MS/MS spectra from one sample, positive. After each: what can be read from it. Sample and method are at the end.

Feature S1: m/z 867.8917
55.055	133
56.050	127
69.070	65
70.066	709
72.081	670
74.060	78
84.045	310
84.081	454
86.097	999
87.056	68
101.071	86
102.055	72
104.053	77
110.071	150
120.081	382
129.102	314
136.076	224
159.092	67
By mass alone: 159.092 C10H11N2+, 136.076 C8H10NO+, 129.102 C6H13N2O+, 120.081 C8H10N+, 110.071 C5H8N3+, 102.055 C4H8NO2+, 101.071 C4H9N2O+, 87.056 C3H7N2O+, 86.097 C5H12N+, 84.081 C5H10N+, 84.045 C4H6NO+, 74.060 C3H8NO+, 72.081 C4H10N+, 70.066 C4H8N+, 69.070 C5H9+, 56.050 C3H6N+, 55.055 C4H7+. Possible markers: 136.076 (tyrosine immonium), 120.081 (phenylalanine immonium), 110.071 (histidine immonium). tR 4.7 min.

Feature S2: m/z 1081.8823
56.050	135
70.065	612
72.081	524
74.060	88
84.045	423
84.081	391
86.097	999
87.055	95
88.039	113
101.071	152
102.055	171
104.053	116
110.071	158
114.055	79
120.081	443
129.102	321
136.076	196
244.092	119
By mass alone: 136.076 C8H10NO+, 129.102 C6H13N2O+, 120.081 C8H10N+, 114.055 C5H8NO2+, 110.071 C5H8N3+, 102.055 C4H8NO2+, 101.071 C4H9N2O+, 88.039 C3H6NO2+, 87.055 C3H7N2O+, 86.097 C5H12N+, 84.081 C5H10N+, 84.045 C4H6NO+, 74.060 C3H8NO+, 72.081 C4H10N+, 70.065 C4H8N+, 56.050 C3H6N+. Possible markers: 136.076 (tyrosine immonium), 120.081 (phenylalanine immonium), 110.071 (histidine immonium). tR 4.8 min.

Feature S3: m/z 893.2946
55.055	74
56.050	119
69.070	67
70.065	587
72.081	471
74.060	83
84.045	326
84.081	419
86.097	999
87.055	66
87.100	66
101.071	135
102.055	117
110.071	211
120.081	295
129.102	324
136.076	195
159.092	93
By mass alone: 159.092 C10H11N2+, 136.076 C8H10NO+, 129.102 C6H13N2O+, 120.081 C8H10N+, 110.071 C5H8N3+, 102.055 C4H8NO2+, 101.071 C4H9N2O+, 87.055 C3H7N2O+, 86.097 C5H12N+, 84.081 C5H10N+, 84.045 C4H6NO+, 74.060 C3H8NO+, 72.081 C4H10N+, 70.065 C4H8N+, 69.070 C5H9+, 56.050 C3H6N+, 55.055 C4H7+. Possible markers: 136.076 (tyrosine immonium), 120.081 (phenylalanine immonium), 110.071 (histidine immonium). tR 4.8 min.

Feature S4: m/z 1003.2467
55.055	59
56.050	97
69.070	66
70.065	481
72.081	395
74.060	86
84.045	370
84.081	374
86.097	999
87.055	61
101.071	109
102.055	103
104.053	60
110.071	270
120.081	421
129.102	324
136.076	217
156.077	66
By mass alone: 156.077 C6H10N3O2+, 136.076 C8H10NO+, 129.102 C6H13N2O+, 120.081 C8H10N+, 110.071 C5H8N3+, 102.055 C4H8NO2+, 101.071 C4H9N2O+, 87.055 C3H7N2O+, 86.097 C5H12N+, 84.081 C5H10N+, 84.045 C4H6NO+, 74.060 C3H8NO+, 72.081 C4H10N+, 70.065 C4H8N+, 69.070 C5H9+, 56.050 C3H6N+, 55.055 C4H7+. Possible markers: 136.076 (tyrosine immonium), 120.081 (phenylalanine immonium), 110.071 (histidine immonium). tR 4.9 min.

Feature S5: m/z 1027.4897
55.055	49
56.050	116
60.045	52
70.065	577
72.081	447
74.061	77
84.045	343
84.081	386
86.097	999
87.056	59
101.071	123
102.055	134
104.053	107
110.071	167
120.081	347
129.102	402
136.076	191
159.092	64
By mass alone: 159.092 C10H11N2+, 136.076 C8H10NO+, 120.081 C8H10N+, 110.071 C5H8N3+, 102.055 C4H8NO2+, 101.071 C4H9N2O+, 87.056 C3H7N2O+, 86.097 C5H12N+, 84.081 C5H10N+, 84.045 C4H6NO+, 74.061 C3H8NO+, 72.081 C4H10N+, 70.065 C4H8N+, 60.045 C2H6NO+, 56.050 C3H6N+. Possible markers: 136.076 (tyrosine immonium), 120.081 (phenylalanine immonium), 110.071 (histidine immonium). tR 4.9 min.

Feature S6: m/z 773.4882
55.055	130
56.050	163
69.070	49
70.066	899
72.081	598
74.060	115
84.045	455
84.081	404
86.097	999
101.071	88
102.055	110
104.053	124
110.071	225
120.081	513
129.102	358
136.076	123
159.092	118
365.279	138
By mass alone: 159.092 C10H11N2+, 136.076 C8H10NO+, 129.102 C6H13N2O+, 120.081 C8H10N+, 110.071 C5H8N3+, 102.055 C4H8NO2+, 101.071 C4H9N2O+, 86.097 C5H12N+, 84.081 C5H10N+, 84.045 C4H6NO+, 74.060 C3H8NO+, 72.081 C4H10N+, 70.066 C4H8N+, 56.050 C3H6N+, 55.055 C4H7+. Possible markers: 120.081 (phenylalanine immonium), 110.071 (histidine immonium), 86.097 (leucine or isoleucine immonium). tR 4.9 min.

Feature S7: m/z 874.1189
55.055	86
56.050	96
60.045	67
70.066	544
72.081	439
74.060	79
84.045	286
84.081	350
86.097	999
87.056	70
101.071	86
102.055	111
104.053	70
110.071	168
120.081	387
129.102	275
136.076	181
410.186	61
By mass alone: 136.076 C8H10NO+, 129.102 C6H13N2O+, 120.081 C8H10N+, 110.071 C5H8N3+, 102.055 C4H8NO2+, 101.071 C4H9N2O+, 87.056 C3H7N2O+, 86.097 C5H12N+, 84.081 C5H10N+, 84.045 C4H6NO+, 74.060 C3H8NO+, 72.081 C4H10N+, 70.066 C4H8N+, 60.045 C2H6NO+, 56.050 C3H6N+, 55.055 C4H7+. Possible markers: 136.076 (tyrosine immonium), 120.081 (phenylalanine immonium), 110.071 (histidine immonium). tR 4.9 min.

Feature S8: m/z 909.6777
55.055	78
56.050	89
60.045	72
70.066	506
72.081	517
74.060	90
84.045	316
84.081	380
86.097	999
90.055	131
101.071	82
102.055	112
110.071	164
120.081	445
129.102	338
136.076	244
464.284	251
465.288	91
By mass alone: 136.076 C8H10NO+, 129.102 C6H13N2O+, 120.081 C8H10N+, 110.071 C5H8N3+, 102.055 C4H8NO2+, 101.071 C4H9N2O+, 90.055 C3H8NO2+, 86.097 C5H12N+, 84.081 C5H10N+, 84.045 C4H6NO+, 74.060 C3H8NO+, 72.081 C4H10N+, 70.066 C4H8N+, 60.045 C2H6NO+, 56.050 C3H6N+, 55.055 C4H7+. Possible markers: 136.076 (tyrosine immonium), 120.081 (phenylalanine immonium), 110.071 (histidine immonium). tR 4.9 min.

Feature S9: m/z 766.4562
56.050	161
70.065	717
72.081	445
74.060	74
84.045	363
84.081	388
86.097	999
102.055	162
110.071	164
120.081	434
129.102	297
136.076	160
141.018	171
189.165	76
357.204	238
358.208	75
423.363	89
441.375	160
By mass alone: 136.076 C8H10NO+, 129.102 C6H13N2O+, 120.081 C8H10N+, 110.071 C5H8N3+, 102.055 C4H8NO2+, 86.097 C5H12N+, 84.081 C5H10N+, 84.045 C4H6NO+, 74.060 C3H8NO+, 72.081 C4H10N+, 70.065 C4H8N+, 56.050 C3H6N+. Possible markers: 136.076 (tyrosine immonium), 120.081 (phenylalanine immonium), 110.071 (histidine immonium). tR 5.1 min.

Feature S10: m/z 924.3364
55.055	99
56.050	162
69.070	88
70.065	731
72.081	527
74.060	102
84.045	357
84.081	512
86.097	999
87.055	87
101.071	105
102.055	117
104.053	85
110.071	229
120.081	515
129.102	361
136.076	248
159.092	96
By mass alone: 159.092 C10H11N2+, 129.102 C6H13N2O+, 120.081 C8H10N+, 110.071 C5H8N3+, 102.055 C4H8NO2+, 101.071 C4H9N2O+, 87.055 C3H7N2O+, 86.097 C5H12N+, 84.081 C5H10N+, 84.045 C4H6NO+, 74.060 C3H8NO+, 72.081 C4H10N+, 70.065 C4H8N+, 69.070 C5H9+, 56.050 C3H6N+, 55.055 C4H7+. Possible markers: 120.081 (phenylalanine immonium), 110.071 (histidine immonium), 86.097 (leucine or isoleucine immonium). tR 5.2 min.

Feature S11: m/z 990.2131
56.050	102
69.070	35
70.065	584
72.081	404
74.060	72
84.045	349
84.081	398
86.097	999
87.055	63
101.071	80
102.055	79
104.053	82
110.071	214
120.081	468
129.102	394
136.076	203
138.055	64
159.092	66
By mass alone: 159.092 C10H11N2+, 138.055 C7H8NO2+, 136.076 C8H10NO+, 129.102 C6H13N2O+, 120.081 C8H10N+, 110.071 C5H8N3+, 102.055 C4H8NO2+, 101.071 C4H9N2O+, 87.055 C3H7N2O+, 86.097 C5H12N+, 84.081 C5H10N+, 84.045 C4H6NO+, 74.060 C3H8NO+, 72.081 C4H10N+, 70.065 C4H8N+, 56.050 C3H6N+. Possible markers: 136.076 (tyrosine immonium), 120.081 (phenylalanine immonium), 110.071 (histidine immonium). tR 5.2 min.

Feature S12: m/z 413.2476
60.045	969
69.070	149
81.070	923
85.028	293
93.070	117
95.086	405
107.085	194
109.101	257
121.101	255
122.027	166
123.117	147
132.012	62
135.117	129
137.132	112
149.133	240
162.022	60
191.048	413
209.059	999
Likely formula C21H36N2O4S ([M+H]+, ion C21H37N2O4S+). A better scan would help confirm this. tR 5.2 min.
Chance of each structure for C21H36N2O4S [M+H]+: CC(C)=CCCC(C)=CCCC(C)=CCSCC(NC(=O)C(N)CO)C(=O)O (in silico) (0.17) | not listed (0.83)
Annotated peaks: m/z 60.045 C2H6NO+ | m/z 69.070 C5H9+ | m/z 81.070 C6H9+ | m/z 85.028 C4H5O2+ | m/z 93.070 C7H9+ | m/z 95.086 C7H11+ | m/z 107.085 C8H11+ | m/z 109.101 C8H13+ | m/z 121.101 C9H13+ | m/z 122.027 C3H8NO2S+ | m/z 123.117 C9H15+ | m/z 132.012 C4H6NO2S+ | m/z 135.117 C10H15+ | m/z 137.132 C10H17+ | m/z 149.133 C11H17+ | m/z 162.022 C5H8NO3S+

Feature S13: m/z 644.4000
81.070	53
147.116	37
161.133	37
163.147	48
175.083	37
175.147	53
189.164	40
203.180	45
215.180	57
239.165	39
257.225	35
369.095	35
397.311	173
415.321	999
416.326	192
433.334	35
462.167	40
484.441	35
Likely formula C33H54O11 ([M+NH4]+, ion C33H58NO11+). tR 5.3 min.
Annotated peaks: m/z 81.070 C6H9+ | m/z 163.147 C12H19+ | m/z 175.147 C13H19+ | m/z 203.180 C15H23+ | m/z 215.180 C16H23+ | m/z 415.321 C27H43O3+

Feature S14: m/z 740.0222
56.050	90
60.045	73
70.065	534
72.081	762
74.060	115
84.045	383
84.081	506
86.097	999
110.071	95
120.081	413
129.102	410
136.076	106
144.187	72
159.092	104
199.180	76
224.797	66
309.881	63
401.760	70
By mass alone: 159.092 C10H11N2+, 136.076 C8H10NO+, 120.081 C8H10N+, 110.071 C5H8N3+, 86.097 C5H12N+, 84.081 C5H10N+, 84.045 C4H6NO+, 74.060 C3H8NO+, 72.081 C4H10N+, 70.065 C4H8N+, 60.045 C2H6NO+, 56.050 C3H6N+. Possible markers: 120.081 (phenylalanine immonium), 86.097 (leucine or isoleucine immonium), 84.081 (lysine or pipecolate immonium). tR 5.3 min.

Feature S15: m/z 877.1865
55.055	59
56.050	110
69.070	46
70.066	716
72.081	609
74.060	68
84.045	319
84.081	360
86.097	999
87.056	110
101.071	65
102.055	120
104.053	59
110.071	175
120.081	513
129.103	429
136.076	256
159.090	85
By mass alone: 129.103 C6H13N2O+, 120.081 C8H10N+, 110.071 C5H8N3+, 102.055 C4H8NO2+, 101.071 C4H9N2O+, 87.056 C3H7N2O+, 86.097 C5H12N+, 84.081 C5H10N+, 84.045 C4H6NO+, 74.060 C3H8NO+, 72.081 C4H10N+, 70.066 C4H8N+, 56.050 C3H6N+, 55.055 C4H7+. Possible markers: 120.081 (phenylalanine immonium), 110.071 (histidine immonium), 86.097 (leucine or isoleucine immonium). tR 5.5 min.
